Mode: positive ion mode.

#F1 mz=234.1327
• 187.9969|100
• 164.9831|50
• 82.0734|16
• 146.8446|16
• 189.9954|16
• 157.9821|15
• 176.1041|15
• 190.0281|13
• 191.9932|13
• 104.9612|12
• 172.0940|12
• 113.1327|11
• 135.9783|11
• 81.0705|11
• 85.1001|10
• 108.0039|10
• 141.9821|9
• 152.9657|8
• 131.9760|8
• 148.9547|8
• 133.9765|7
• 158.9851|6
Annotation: By mass alone: 85.1001 C6H13+, 81.0705 C6H9+. No formula scored well. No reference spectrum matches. It comes off at 407 s.

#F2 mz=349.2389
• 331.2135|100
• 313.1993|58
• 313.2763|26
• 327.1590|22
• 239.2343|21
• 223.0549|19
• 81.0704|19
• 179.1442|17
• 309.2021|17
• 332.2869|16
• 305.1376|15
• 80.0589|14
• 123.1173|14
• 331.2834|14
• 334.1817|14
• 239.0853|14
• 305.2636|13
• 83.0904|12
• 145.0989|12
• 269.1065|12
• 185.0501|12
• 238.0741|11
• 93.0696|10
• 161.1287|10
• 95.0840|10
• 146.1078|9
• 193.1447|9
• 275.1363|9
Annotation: By mass alone: 123.1173 C9H15+, 93.0696 C7H9+, 81.0704 C6H9+. No formula scored well. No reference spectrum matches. It comes off at 412 s.

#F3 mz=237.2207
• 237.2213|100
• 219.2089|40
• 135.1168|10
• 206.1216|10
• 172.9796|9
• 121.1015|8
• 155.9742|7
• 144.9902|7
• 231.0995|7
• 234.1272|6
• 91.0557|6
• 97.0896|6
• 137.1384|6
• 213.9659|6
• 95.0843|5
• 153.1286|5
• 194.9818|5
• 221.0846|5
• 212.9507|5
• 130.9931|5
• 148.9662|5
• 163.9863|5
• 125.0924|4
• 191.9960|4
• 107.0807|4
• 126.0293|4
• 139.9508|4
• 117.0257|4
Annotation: Ion formula C16H29O+; adduct and structure open. It comes off at 405 s.

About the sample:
Organism: Mus musculus
MS platform: maXis
Health: autism spectrum disorder model
Title: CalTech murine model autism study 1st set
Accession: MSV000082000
